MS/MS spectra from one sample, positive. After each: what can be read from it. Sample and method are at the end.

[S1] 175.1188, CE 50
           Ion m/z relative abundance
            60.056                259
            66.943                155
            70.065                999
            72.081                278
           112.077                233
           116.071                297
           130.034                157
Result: Tentatively Arginine, NC(N)=NCCCC(N)C(=O)O (C6H14N4O2, [M+H]+). Estimated probability 0.66. Elutes at 17.3 min.
Fragment ions: 70.065 C4H8N+ (C2H7N3O2 lost) | 72.081 C4H10N+ (C2H5N3O2 lost) | 116.071 C5H10NO2+ (CH5N3 lost)
Structure candidates for C6H14N4O2 [M+H]+, most likely first: Arginine, NC(N)=NCCCC(N)C(=O)O (0.66) | not listed (0.34)

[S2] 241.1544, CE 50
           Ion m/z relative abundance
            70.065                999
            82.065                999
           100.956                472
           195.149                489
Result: Ion C12H21N2O3+, likely [M+H]+ of C12H20N2O3; structure open. Class: Carboxylic acids and derivatives. Estimated probability 0.79. Elutes at 17.3 min.
Fragment ions: 70.065 C4H8N+ (C8H13NO3 lost) | 82.065 C5H8N+ (C7H13NO3 lost) | 195.149 C11H19N2O+ (CH2O2 lost)

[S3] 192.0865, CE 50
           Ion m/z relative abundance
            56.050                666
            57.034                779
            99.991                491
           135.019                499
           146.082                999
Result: The ion is C7H14NO5+. A better scan would help confirm this. Elutes at 17.3 min.

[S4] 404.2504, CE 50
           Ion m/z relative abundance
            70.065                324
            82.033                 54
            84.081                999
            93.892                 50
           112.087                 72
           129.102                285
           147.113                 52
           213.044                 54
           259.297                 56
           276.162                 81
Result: Tentatively lysylglutamyllysine, NCCCCC(N)C(=O)NC(CCC(=O)O)C(=O)NC(CCCCN)C(=O)O or a related isomer (C17H33N5O6, [M+H]+). Class: Polypeptides. Estimated probability 0.62. The spectrum may be mixed. Elutes at 17.3 min.
Fragment ions: 70.065 C4H8N+ | 84.081 C5H10N+ | 112.087 C5H10N3+ | 129.102 C6H13N2O+ | 147.113 C6H15N2O2+
Structure candidates for C17H33N5O6 [M+H]+, most likely first: lysylglutamyllysine, NCCCCC(N)C(=O)NC(CCC(=O)O)C(=O)NC(CCCCN)C(=O)O (0.62) | glutamyllysyllysine, NCCCCC(NC(=O)C(CCCCN)NC(=O)C(N)CCC(=O)O)C(=O)O (0.04) | not listed (0.34)

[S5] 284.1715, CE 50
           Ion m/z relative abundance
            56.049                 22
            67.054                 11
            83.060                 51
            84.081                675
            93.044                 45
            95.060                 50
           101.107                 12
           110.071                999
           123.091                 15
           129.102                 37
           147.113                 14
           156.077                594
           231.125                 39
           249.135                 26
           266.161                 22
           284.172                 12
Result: [M+H]+ of C12H21N5O3; probably lysylhistidine, NCCCCC(N)C(=O)NC(Cc1cnc[nH]1)C(=O)O or a near isomer. Class: Carboxylic acids and derivatives. Estimated probability 0.72. Elutes at 17.3 min.
Fragment ions: 83.060 C4H7N2+ | 84.081 C5H10N+ | 93.044 C5H5N2+ (C7H17N3O3 lost) | 95.060 C5H7N2+ (C7H15N3O3 lost) | 110.071 C5H8N3+ (C7H14N2O3 lost) | 156.077 C6H10N3O2+ (C6H12N2O lost) | 284.172 precursor
Structure candidates for C12H21N5O3 [M+H]+, most likely first: lysylhistidine, NCCCCC(N)C(=O)NC(Cc1cnc[nH]1)C(=O)O (0.72) | not listed (0.28)

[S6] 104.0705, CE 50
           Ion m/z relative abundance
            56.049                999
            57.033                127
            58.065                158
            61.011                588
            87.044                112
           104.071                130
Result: Ion C4H10NO2+, likely [M+H]+ of C4H9NO2; structure open. Estimated probability 0.86. Elutes at 17.3 min.
Fragment ions: 56.049 C3H6N+ (CH4O2 lost) | 57.033 C3H5O+ (CH5NO lost) | 58.065 C3H8N+ (CH2O2 lost) | 87.044 C4H7O2+ (NH3 lost) | 104.071 precursor
Structure candidates for C4H9NO2 [M+H]+, most likely first: (3-aminooxetan-3-yl)methanol, NC1(CO)COC1 (0.11) | not listed (0.89)

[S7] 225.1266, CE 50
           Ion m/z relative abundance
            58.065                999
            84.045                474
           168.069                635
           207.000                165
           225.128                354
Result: Ion C8H21N2O3S+, likely [M+H]+ of C8H20N2O3S; structure open. Estimated probability 0.77. Elutes at 17.3 min.
Fragment ions: 58.065 C3H8N+ (C5H13NO3S lost) | 84.045 C4H6NO+ (C4H15NO2S lost) | 168.069 C5H14NO3S+ (C3H7N lost) | 225.128 precursor

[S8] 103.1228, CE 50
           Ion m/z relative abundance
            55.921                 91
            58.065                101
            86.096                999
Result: Ion C5H15N2+, likely [M+H]+ of C5H14N2; structure open. Class: Organonitrogen compounds. Estimated probability 0.87. Elutes at 17.3 min.
Fragment ions: 58.065 C3H8N+ (C2H7N lost) | 86.096 C5H12N+ (NH3 lost)
Structure candidates for C5H14N2 [M+H]+, most likely first: Cadaverine, NCCCCCN (0.30) | Dimethylaminopropylamine, CN(C)CCCN (0.10) | N-Isopropylethylenediamine, CC(C)NCCN (0.05) | 2-methylbutane-1,1-diamine, CCC(C)C(N)N (0.03) | not listed (0.52)

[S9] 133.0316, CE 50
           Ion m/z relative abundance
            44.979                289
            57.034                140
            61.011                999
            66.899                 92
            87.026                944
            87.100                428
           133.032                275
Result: Ion C5H9O2S+, likely [M+H]+ of C5H8O2S; structure open. Estimated probability 0.71. The spectrum may be mixed. Elutes at 17.3 min.
Fragment ions: 44.979 CHS+ (C4H8O2 lost) | 57.034 C3H5O+ (C2H4OS lost) | 61.011 C2H5S+ (C3H4O2 lost) | 87.026 C4H7S+ (CH2O2 lost) | 133.032 precursor
Structure candidates for C5H8O2S [M+H]+, most likely first: 3-methylsulfanyloxolan-2-one, CSC1CCOC1=O (0.19) | not listed (0.81)

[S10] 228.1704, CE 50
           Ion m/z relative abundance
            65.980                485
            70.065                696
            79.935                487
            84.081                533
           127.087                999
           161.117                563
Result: Ion C11H22N3O2+, likely [M+H]+ of C11H21N3O2; structure open. A better scan would help confirm this. Estimated probability 0.78. The spectrum may be mixed. Elutes at 17.3 min.
Fragment ions: 70.065 C4H8N+ (C7H14N2O2 lost) | 84.081 C5H10N+ (C6H12N2O2 lost) | 127.087 C6H11N2O+ (C5H11NO lost)
Structure candidates for C11H18N2O2 [M+NH4]+, most likely first: Cyclo(proline-leucine), CC(C)CC1NC(=O)C2CCCN2C1=O (0.13) | not listed (0.87)

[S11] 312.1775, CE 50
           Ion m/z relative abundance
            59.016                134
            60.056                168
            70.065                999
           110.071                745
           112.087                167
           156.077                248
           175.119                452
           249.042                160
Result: Tentatively arginylhistidine, N=C(N)NCCCC(N)C(=O)NC(Cc1cnc[nH]1)C(=O)O or a related isomer (C12H21N7O3, [M+H]+). Class: Carboxylic acids and derivatives. Estimated probability 0.51. Elutes at 17.4 min.
Fragment ions: 70.065 C4H8N+ | 110.071 C5H8N3+ | 112.087 C5H10N3+ | 156.077 C6H10N3O2+ (C6H12N4O lost) | 175.119 C6H15N4O2+ (C6H7N3O lost)
Structure candidates for C12H21N7O3 [M+H]+, most likely first: arginylhistidine, N=C(N)NCCCC(N)C(=O)NC(Cc1cnc[nH]1)C(=O)O (0.32) | histidylarginine, NC(N)=NCCCC(NC(=O)C(N)Cc1cnc[nH]1)C(=O)O (0.05) | not listed (0.63)

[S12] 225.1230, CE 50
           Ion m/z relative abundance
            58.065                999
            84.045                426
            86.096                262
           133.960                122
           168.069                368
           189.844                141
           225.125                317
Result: The ion is C11H17N2O3+. A better scan would help confirm this. Estimated probability 0.97. The spectrum may be mixed. Elutes at 17.4 min.
Fragment ions: 58.065 C3H8N+ (C8H9NO3 lost) | 84.045 C4H6NO+ (C7H11NO2 lost) | 86.096 C5H12N+ (C6H5NO3 lost) | 225.125 precursor

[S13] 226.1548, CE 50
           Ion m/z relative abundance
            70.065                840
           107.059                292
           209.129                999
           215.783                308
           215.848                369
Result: The ion is C11H20N3O2+. A better scan would help confirm this. The spectrum may be mixed. Elutes at 17.4 min.

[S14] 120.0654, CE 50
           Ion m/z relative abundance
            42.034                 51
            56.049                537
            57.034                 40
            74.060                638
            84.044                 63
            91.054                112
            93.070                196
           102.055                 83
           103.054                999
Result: The ion is C4H10NO3+. Elutes at 17.4 min.

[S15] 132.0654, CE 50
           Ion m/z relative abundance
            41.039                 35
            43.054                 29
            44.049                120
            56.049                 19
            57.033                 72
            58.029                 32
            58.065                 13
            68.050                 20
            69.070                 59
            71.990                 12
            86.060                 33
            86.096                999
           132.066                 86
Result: The ion is C5H10NO3+. Much of the strong signal is not assigned to this ion. The spectrum may be mixed. Elutes at 17.4 min.

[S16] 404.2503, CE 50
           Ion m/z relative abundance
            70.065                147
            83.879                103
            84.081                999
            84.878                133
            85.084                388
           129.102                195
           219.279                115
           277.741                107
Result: Tentatively lysylglutamyllysine, NCCCCC(N)C(=O)NC(CCC(=O)O)C(=O)NC(CCCCN)C(=O)O or a related isomer (C17H33N5O6, [M+H]+). A better scan would help confirm this. Estimated probability 0.60. Elutes at 17.4 min.
Fragment ions: 70.065 C4H8N+ | 84.081 C5H10N+ | 129.102 C6H13N2O+
Structure candidates for C17H33N5O6 [M+H]+, most likely first: lysylglutamyllysine, NCCCCC(N)C(=O)NC(CCC(=O)O)C(=O)NC(CCCCN)C(=O)O (0.60) | glutamyllysyllysine, NCCCCC(NC(=O)C(CCCCN)NC(=O)C(N)CCC(=O)O)C(=O)O (0.04) | not listed (0.36)

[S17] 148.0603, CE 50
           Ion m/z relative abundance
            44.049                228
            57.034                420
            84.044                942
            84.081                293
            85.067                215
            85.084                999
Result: The ion is C5H10NO4+. Class: Carboxylic acids and derivatives. Estimated probability 1.00. The spectrum may be mixed. Elutes at 17.4 min.
Fragment ions: 44.049 C2H6N+ (C3H4O4 lost) | 57.034 C3H5O+ (C2H5NO3 lost) | 84.044 C4H6NO+ (CH2O2 + H2O lost)

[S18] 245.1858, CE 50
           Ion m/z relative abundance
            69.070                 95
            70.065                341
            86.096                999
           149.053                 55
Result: Tentatively H-Leu-Ile-OH, CCC(C)C(NC(=O)C(N)CC(C)C)C(=O)O or a related isomer (C12H24N2O3, [M+H]+). Class: Carboxylic acids and derivatives. Estimated probability 0.58. Elutes at 17.4 min.
Fragment ions: 69.070 C5H9+ (C7H16N2O3 lost) | 70.065 C4H8N+ (C8H17NO3 lost) | 86.096 C5H12N+ (C7H13NO3 lost)

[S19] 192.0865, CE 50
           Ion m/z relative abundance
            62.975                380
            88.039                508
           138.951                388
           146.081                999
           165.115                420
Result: Ion C7H14NO5+, likely [M+H]+ of C7H13NO5; structure open. Class: Carboxylic acids and derivatives. Estimated probability 0.73. Elutes at 17.4 min.
Fragment ions: 88.039 C3H6NO2+ (C4H8O3 lost) | 146.081 C6H12NO3+ (CH2O2 lost)
Structure candidates for C7H13NO5 [M+H]+, most likely first: CC(C)(O)C(=O)NC(CO)C(=O)O (0.10) | not listed (0.90)

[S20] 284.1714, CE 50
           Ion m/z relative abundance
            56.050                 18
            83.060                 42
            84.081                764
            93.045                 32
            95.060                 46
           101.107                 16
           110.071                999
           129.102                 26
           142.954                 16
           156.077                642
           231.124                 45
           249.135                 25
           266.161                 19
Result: [M+H]+ of C12H21N5O3; probably lysylhistidine, NCCCCC(N)C(=O)NC(Cc1cnc[nH]1)C(=O)O or a near isomer. Class: Carboxylic acids and derivatives. Estimated probability 0.72. Elutes at 17.4 min.
Fragment ions: 83.060 C4H7N2+ | 84.081 C5H10N+ | 95.060 C5H7N2+ (C7H15N3O3 lost) | 110.071 C5H8N3+ (C7H14N2O3 lost) | 156.077 C6H10N3O2+ (C6H12N2O lost) | 231.124 C12H15N4O+ (2 H2O + NH3 lost)
Structure candidates for C12H21N5O3 [M+H]+, most likely first: lysylhistidine, NCCCCC(N)C(=O)NC(Cc1cnc[nH]1)C(=O)O (0.72) | not listed (0.28)

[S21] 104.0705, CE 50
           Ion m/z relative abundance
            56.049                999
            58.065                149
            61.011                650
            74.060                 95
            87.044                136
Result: Ion C4H10NO2+, likely [M+H]+ of C4H9NO2; structure open. Estimated probability 0.86. Elutes at 17.4 min.
Fragment ions: 56.049 C3H6N+ (CH4O2 lost) | 58.065 C3H8N+ (CH2O2 lost) | 74.060 C3H8NO+ (CH2O lost) | 87.044 C4H7O2+ (NH3 lost)
Structure candidates for C4H9NO2 [M+H]+, most likely first: (3-aminooxetan-3-yl)methanol, NC1(CO)COC1 (0.11) | not listed (0.89)

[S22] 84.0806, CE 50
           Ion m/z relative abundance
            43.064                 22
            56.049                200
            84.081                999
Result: Ion C5H10N+, likely [M+H]+ of C5H9N; structure open. A better scan would help confirm this. Estimated probability 0.82. Elutes at 17.4 min.
Fragment ions: 56.049 C3H6N+ (C2H4 lost) | 84.081 precursor
Structure candidates, most likely first: Pentanenitrile, CCCCC#N as [M+H]+ (0.17) | Prolinol, OCC1CCCN1 as [M+H-H2O]+ (0.03) | not listed (0.80)

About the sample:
Mass spectrometer: Thermo Orbitrap Exploris 240
Sample: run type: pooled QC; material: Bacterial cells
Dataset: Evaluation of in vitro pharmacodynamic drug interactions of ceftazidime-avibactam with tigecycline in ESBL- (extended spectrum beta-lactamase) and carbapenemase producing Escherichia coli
